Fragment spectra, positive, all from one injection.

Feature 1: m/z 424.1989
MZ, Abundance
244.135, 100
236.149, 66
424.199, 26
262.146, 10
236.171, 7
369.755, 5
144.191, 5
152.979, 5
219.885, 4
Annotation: Neutral losses: C6H10O5 to 262.146, C6H12O6 to 244.135. Tentative formulas, best first: C16H37NNaO6P2+ (73% of fragment height). Retention 1.9 min.

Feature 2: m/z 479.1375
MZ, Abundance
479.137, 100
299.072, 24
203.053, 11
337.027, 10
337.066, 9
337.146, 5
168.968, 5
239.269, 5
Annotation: Likely formula C17H28O14 ([M+Na]+, ion C17H28NaO14+). Another ion of the same compound would help confirm this. Retention 1.9 min.
Fragment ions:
203.053 C6H12NaO6+
299.072 C11H16NaO8+
479.137 C17H28NaO14+ (precursor)

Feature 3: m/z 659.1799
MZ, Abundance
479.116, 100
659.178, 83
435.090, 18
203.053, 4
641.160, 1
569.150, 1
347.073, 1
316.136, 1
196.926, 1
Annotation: Likely formula C26H36O18 ([M+Na]+, ion C26H36NaO18+). Another ion of the same compound would help confirm this. Retention 1.9 min.
Fragment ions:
435.090 C18H20NaO11+
479.116 C20H24NaO12+
659.178 C26H36NaO18+ (precursor)

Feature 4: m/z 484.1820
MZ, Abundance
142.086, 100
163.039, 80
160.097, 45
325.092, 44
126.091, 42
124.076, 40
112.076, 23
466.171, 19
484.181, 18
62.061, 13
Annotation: Likely formula C22H29NO11 ([M+H]+, ion C22H30NO11+). Retention 1.9 min.
Fragment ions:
62.061 C2H8NO+
112.076 C6H10NO+
124.076 C7H10NO+
126.091 C7H12NO+
142.086 C7H12NO2+
160.097 C7H14NO3+
325.092 C15H17O8+
466.171 C22H28NO10+
484.181 C22H30NO11+ (precursor)

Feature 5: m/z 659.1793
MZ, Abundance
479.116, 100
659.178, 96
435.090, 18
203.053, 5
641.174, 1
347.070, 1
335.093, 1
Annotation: Neutral losses: C6H12O6 to 479.116. Tentative formulas, best first: C26H36NaO18+ (94% of fragment height). If right, neutral C26H36O18, [M+Na]+. If C26H36NaO18+: main product ions: 479.116 C20H24NaO12+, 435.090 C18H20NaO11+, 203.053 C6H12NaO6+. Retention 2.0 min.

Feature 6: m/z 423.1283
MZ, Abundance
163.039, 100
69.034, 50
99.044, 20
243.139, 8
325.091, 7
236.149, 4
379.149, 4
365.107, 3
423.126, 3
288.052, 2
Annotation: Tentatively C=C(CCO)C(=O)OCC1OC(OC(=O)C=Cc2ccc(O)c(O)c2)C(O)C(O)C1O or a related isomer (C20H24O11, [M+H-H2O]+). Retention 2.0 min.
Candidates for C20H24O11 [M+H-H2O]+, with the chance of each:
C=C(CCO)C(=O)OCC1OC(OC(=O)C=Cc2ccc(O)c(O)c2)C(O)C(O)C1O 0.41
something else 0.59
Fragment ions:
69.034 C4H5O+
99.044 C5H7O2+
243.139 C16H19O2+
325.091 C15H17O8+
423.126 C20H23O10+ (precursor)

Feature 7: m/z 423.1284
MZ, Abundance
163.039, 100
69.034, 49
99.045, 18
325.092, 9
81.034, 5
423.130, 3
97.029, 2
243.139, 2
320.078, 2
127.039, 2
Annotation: Tentatively C=C(CCO)C(=O)OCC1OC(OC(=O)C=Cc2ccc(O)c(O)c2)C(O)C(O)C1O or a related isomer (C20H24O11, [M+H-H2O]+). Retention 2.0 min.
Candidates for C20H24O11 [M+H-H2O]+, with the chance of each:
C=C(CCO)C(=O)OCC1OC(OC(=O)C=Cc2ccc(O)c(O)c2)C(O)C(O)C1O 0.41
something else 0.59
Fragment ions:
69.034 C4H5O+
81.034 C5H5O+
99.045 C5H7O2+
325.092 C15H17O8+
423.130 C20H23O10+ (precursor)

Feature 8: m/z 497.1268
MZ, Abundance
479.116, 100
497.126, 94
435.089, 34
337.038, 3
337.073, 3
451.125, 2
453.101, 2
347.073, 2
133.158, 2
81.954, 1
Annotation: Tentative composition C20H26NaO13+. Another ion of the same compound would help confirm this. Retention 2.0 min.
Fragment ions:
435.089 C18H20NaO11+
479.116 C20H24NaO12+
497.126 C20H26NaO13+ (precursor)

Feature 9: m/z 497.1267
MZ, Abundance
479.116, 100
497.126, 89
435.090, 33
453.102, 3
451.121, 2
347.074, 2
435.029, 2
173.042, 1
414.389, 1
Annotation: Neutral losses: H2O to 479.116. Tentative formulas, best first: C15H30O16P+ (86% of fragment height); C20H26NaO13+ (90% of fragment height). Retention 2.0 min.

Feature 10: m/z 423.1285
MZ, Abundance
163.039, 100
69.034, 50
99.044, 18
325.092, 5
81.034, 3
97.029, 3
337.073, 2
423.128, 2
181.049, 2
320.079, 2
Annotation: Tentatively C=C(CCO)C(=O)OCC1OC(OC(=O)C=Cc2ccc(O)c(O)c2)C(O)C(O)C1O or a related isomer (C20H24O11, [M+H-H2O]+). Retention 2.0 min.
Candidates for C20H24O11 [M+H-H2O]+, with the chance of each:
C=C(CCO)C(=O)OCC1OC(OC(=O)C=Cc2ccc(O)c(O)c2)C(O)C(O)C1O 0.41
something else 0.59
Fragment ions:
69.034 C4H5O+
99.044 C5H7O2+
325.092 C15H17O8+
423.128 C20H23O10+ (precursor)

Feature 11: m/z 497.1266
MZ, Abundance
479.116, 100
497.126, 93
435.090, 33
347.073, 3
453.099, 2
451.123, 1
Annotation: Tentative composition C20H26NaO13+. Another ion of the same compound would help confirm this. Retention 2.0 min.
Fragment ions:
435.090 C18H20NaO11+
479.116 C20H24NaO12+
497.126 C20H26NaO13+ (precursor)

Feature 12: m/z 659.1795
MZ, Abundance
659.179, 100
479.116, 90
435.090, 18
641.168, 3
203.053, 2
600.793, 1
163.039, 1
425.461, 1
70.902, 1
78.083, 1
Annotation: Neutral losses: C6H12O6 to 479.116. Tentative formulas, best first: C26H36NaO18+ (70% of fragment height); C32H35O13S+ (70% of fragment height). If right, neutral C26H36O18, [M+Na]+. If C26H36NaO18+: fragment formulas: 479.116 C20H24NaO12+, 435.090 C18H20NaO11+. Retention 2.0 min.

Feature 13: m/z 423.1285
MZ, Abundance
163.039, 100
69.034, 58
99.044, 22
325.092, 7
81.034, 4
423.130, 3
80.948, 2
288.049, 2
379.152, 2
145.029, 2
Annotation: Tentatively C=C(CCO)C(=O)OCC1OC(OC(=O)C=Cc2ccc(O)c(O)c2)C(O)C(O)C1O or a related isomer (C20H24O11, [M+H-H2O]+). Retention 2.0 min.
Candidates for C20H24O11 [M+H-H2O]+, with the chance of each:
C=C(CCO)C(=O)OCC1OC(OC(=O)C=Cc2ccc(O)c(O)c2)C(O)C(O)C1O 0.41
something else 0.59
Fragment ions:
69.034 C4H5O+
81.034 C5H5O+
99.044 C5H7O2+
325.092 C15H17O8+
423.130 C20H23O10+ (precursor)

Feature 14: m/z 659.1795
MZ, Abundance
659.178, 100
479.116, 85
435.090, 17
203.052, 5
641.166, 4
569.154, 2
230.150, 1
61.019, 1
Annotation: Neutral losses: C6H12O6 to 479.116. Tentative formulas, best first: C23H35N2O20+ (95% of fragment height). Retention 2.0 min.

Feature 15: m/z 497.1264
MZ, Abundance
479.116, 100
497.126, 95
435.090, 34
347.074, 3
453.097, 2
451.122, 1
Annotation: Tentative composition C20H26NaO13+. Another ion of the same compound would help confirm this. Retention 2.1 min.
Fragment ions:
435.090 C18H20NaO11+
479.116 C20H24NaO12+
497.126 C20H26NaO13+ (precursor)

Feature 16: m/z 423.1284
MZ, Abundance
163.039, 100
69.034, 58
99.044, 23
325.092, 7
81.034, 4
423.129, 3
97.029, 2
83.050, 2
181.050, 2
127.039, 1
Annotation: Tentatively C=C(CCO)C(=O)OCC1OC(OC(=O)C=Cc2ccc(O)c(O)c2)C(O)C(O)C1O or a related isomer (C20H24O11, [M+H-H2O]+). Retention 2.1 min.
Candidates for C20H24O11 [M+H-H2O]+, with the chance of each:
C=C(CCO)C(=O)OCC1OC(OC(=O)C=Cc2ccc(O)c(O)c2)C(O)C(O)C1O 0.41
something else 0.59
Fragment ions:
69.034 C4H5O+
99.044 C5H7O2+
325.092 C15H17O8+
423.129 C20H23O10+ (precursor)

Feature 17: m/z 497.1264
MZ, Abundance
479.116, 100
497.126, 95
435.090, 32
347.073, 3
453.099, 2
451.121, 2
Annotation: Tentative composition C20H26NaO13+. Another ion of the same compound would help confirm this. Retention 2.1 min.
Fragment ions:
435.090 C18H20NaO11+
479.116 C20H24NaO12+
497.126 C20H26NaO13+ (precursor)

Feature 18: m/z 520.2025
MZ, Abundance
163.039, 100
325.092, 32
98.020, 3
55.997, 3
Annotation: Likely formula C22H30O13 ([M+NH4]+, ion C22H34NO13+). Retention 2.1 min.
Candidates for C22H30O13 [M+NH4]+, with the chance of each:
Cibotiumbaroside b, COC1CC(O)(COC2OC(CO)C(OC(=O)C=Cc3ccc(O)c(O)c3)C(O)C2O)C(OC)O1 0.26
something else 0.74
Fragment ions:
325.092 C15H17O8+

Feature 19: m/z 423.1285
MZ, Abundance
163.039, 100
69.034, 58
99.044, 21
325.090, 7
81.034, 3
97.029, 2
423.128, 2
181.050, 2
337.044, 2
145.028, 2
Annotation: Tentatively C=C(CCO)C(=O)OCC1OC(OC(=O)C=Cc2ccc(O)c(O)c2)C(O)C(O)C1O or a related isomer (C20H24O11, [M+H-H2O]+). Retention 2.1 min.
Candidates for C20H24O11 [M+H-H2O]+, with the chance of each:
C=C(CCO)C(=O)OCC1OC(OC(=O)C=Cc2ccc(O)c(O)c2)C(O)C(O)C1O 0.41
something else 0.59
Fragment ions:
69.034 C4H5O+
99.044 C5H7O2+
423.128 C20H23O10+ (precursor)

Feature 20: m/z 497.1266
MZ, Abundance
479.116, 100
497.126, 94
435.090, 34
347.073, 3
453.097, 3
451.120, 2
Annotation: Tentative composition C20H26NaO13+. Another ion of the same compound would help confirm this. Retention 2.1 min.
Fragment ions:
435.090 C18H20NaO11+
479.116 C20H24NaO12+
497.126 C20H26NaO13+ (precursor)

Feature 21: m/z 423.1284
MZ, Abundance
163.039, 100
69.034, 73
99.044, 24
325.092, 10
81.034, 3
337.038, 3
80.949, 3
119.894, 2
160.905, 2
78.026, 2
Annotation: Tentatively C=C(CCO)C(=O)OCC1OC(OC(=O)C=Cc2ccc(O)c(O)c2)C(O)C(O)C1O or a related isomer (C20H24O11, [M+H-H2O]+). Retention 2.1 min.
Candidates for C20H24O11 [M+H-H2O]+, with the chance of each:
C=C(CCO)C(=O)OCC1OC(OC(=O)C=Cc2ccc(O)c(O)c2)C(O)C(O)C1O 0.41
something else 0.59
Fragment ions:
69.034 C4H5O+
99.044 C5H7O2+
325.092 C15H17O8+

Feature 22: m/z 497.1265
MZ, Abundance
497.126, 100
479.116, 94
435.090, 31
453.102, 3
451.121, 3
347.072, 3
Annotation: Tentative composition C20H26NaO13+. Another ion of the same compound would help confirm this. Retention 2.1 min.
Fragment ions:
435.090 C18H20NaO11+
479.116 C20H24NaO12+
497.126 C20H26NaO13+ (precursor)

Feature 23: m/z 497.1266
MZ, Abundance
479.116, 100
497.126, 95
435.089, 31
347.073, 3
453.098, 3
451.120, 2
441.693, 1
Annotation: Tentative composition C20H26NaO13+. Another ion of the same compound would help confirm this. Retention 2.1 min.
Fragment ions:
435.089 C18H20NaO11+
479.116 C20H24NaO12+
497.126 C20H26NaO13+ (precursor)

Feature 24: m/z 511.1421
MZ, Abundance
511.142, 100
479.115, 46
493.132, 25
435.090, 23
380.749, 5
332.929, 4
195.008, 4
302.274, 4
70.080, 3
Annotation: Tentative composition C21H28NaO13+. Retention 2.2 min.
Fragment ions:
435.090 C18H20NaO11+
479.115 C20H24NaO12+
493.132 C21H26NaO12+
511.142 C21H28NaO13+ (precursor)

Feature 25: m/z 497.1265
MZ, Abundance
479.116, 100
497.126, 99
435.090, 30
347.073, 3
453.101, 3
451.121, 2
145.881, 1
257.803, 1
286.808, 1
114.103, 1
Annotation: Tentative composition C20H26NaO13+. Another ion of the same compound would help confirm this. Retention 2.2 min.
Fragment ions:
435.090 C18H20NaO11+
479.116 C20H24NaO12+
497.126 C20H26NaO13+ (precursor)

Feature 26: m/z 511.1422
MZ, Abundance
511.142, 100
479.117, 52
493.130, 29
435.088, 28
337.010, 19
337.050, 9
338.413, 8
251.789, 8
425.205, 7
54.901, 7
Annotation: Neutral losses: CH4O to 479.117. Tentative formulas, best first: C25H21F2N4O6+ (62% of fragment height). Retention 2.2 min.

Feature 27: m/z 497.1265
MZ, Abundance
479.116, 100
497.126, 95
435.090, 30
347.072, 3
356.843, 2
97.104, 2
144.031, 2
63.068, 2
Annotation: Neutral losses: H2O to 479.116. Tentative formulas, best first: C20H26NaO13+ (74% of fragment height). If right, neutral C20H26O13, [M+Na]+. If C20H26NaO13+: fragment formulas: 479.116 C20H24NaO12+, 435.090 C18H20NaO11+. Retention 2.2 min.

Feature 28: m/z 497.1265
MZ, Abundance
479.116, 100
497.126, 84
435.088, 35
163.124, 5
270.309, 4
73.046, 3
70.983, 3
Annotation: Tentative composition C20H26NaO13+. Another ion of the same compound would help confirm this. Retention 2.2 min.
Fragment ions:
435.088 C18H20NaO11+
479.116 C20H24NaO12+
497.126 C20H26NaO13+ (precursor)

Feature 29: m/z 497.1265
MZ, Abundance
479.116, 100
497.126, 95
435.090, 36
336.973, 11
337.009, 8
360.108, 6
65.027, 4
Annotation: Tentative composition C20H26NaO13+. Another ion of the same compound would help confirm this. Retention 2.2 min.
Fragment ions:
479.116 C20H24NaO12+
497.126 C20H26NaO13+ (precursor)

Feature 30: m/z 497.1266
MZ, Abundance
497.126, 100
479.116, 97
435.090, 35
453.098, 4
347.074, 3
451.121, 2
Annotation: Tentative composition C20H26NaO13+. Another ion of the same compound would help confirm this. Retention 2.3 min.
Fragment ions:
479.116 C20H24NaO12+
497.126 C20H26NaO13+ (precursor)

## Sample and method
Organism: Dicksonia antarctica
MS platform: Orbitrap Fusion
Material: leaf
Setting: botanical garden, adult live plants
Project: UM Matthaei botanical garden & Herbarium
Tags: Plant peptides
